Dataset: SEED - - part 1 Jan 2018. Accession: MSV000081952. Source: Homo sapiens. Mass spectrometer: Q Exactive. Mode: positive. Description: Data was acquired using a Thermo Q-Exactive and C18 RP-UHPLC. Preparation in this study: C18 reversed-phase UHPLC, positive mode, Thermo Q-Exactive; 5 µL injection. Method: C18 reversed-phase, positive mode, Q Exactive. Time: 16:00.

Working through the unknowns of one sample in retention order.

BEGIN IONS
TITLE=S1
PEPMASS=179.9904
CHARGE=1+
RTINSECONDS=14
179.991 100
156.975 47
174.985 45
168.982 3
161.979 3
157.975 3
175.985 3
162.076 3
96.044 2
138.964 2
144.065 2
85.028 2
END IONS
Likely inorganic or metal-containing ion.

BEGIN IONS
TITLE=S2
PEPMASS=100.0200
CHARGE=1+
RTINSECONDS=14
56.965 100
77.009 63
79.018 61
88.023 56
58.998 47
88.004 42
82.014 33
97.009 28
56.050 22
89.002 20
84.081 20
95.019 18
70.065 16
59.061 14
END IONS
Formula: undetermined. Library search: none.

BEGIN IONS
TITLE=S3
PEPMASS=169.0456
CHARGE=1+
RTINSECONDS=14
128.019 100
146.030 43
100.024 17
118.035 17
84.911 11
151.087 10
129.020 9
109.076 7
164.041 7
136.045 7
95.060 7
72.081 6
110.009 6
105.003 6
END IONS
Reads as magnesium adduct ion (MgC5H9N2O3+).

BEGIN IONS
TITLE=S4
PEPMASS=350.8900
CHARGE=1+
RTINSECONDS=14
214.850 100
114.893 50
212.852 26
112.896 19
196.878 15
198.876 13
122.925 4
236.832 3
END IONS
Likely inorganic or metal-containing ion.

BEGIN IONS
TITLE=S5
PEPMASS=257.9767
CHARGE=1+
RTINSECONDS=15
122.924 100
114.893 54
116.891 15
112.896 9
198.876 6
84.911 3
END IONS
Likely inorganic or metal-containing ion.

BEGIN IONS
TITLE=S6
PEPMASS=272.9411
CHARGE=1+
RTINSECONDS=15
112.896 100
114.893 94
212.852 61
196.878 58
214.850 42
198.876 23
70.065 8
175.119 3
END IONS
Likely inorganic or metal-containing ion.

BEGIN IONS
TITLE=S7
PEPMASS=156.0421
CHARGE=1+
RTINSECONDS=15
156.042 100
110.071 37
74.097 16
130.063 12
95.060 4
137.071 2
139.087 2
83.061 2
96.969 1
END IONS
Formula: undetermined. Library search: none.

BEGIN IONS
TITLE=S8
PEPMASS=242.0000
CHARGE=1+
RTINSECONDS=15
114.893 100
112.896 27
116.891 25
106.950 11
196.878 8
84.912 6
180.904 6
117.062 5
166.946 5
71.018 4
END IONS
Likely inorganic or metal-containing ion.

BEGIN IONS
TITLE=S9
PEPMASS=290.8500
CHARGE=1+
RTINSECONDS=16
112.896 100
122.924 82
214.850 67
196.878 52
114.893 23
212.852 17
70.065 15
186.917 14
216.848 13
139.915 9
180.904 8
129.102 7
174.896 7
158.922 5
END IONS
Likely inorganic or metal-containing ion.

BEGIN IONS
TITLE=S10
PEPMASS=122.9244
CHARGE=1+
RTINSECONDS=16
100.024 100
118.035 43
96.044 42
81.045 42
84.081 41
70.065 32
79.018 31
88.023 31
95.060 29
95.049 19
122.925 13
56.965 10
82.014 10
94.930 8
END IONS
Formula: undetermined. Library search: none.

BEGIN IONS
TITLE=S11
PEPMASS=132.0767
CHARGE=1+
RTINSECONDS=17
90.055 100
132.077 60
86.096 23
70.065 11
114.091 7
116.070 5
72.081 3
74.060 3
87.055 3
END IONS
Likely Creatine, CN(CC(=O)O)C(=N)N (C4H9N3O2, [M+H]+). Class: Carboxylic acids and derivatives.
Annotated peaks: 132.077 = precursor; 90.055 = C3H8NO2+ loss of CH2N2
Possible structures for C4H9N3O2 [M+H]+ (probability): 89% Creatine, CN(CC(=O)O)C(=N)N; 11% not listed

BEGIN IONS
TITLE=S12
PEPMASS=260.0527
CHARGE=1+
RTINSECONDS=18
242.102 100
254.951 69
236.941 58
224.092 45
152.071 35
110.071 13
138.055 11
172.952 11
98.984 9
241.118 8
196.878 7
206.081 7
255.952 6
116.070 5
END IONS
Best ion formula, uncertain: C6H15NO8P+. This scan alone may not settle the call. Much of the strong signal is not assigned to this ion.

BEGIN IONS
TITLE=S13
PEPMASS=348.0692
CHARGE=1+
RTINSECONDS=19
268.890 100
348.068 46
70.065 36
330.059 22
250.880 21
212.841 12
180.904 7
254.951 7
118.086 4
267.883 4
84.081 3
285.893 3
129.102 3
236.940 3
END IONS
Best ion formula, uncertain: C11H19KNO9+. Another ion of the same compound would help confirm this. Much of the strong signal is not assigned to this ion.

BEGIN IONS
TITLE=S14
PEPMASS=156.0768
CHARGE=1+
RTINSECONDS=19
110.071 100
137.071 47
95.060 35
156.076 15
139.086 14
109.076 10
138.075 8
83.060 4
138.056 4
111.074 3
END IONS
Likely histidine, NC(Cc1c[nH]cn1)C(=O)O (C6H9N3O2, [M+H]+). Class: Carboxylic acids and derivatives.
Annotated peaks: 156.076 = precursor; 110.071 = C5H8N3+ histidine immonium; 95.060 = C5H7N2+ loss of CH3NO2; 83.060 = C4H7N2+ (piece *Cc1c[nH]cn1)
Possible structures for C6H9N3O2 [M+H]+ (probability): 83% histidine, NC(Cc1c[nH]cn1)C(=O)O; 17% not listed

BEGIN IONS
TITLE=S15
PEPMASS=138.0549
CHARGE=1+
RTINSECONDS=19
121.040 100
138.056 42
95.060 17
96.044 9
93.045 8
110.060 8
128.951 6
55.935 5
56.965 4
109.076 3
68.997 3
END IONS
Best ion formula, uncertain: C7H8NO2+.
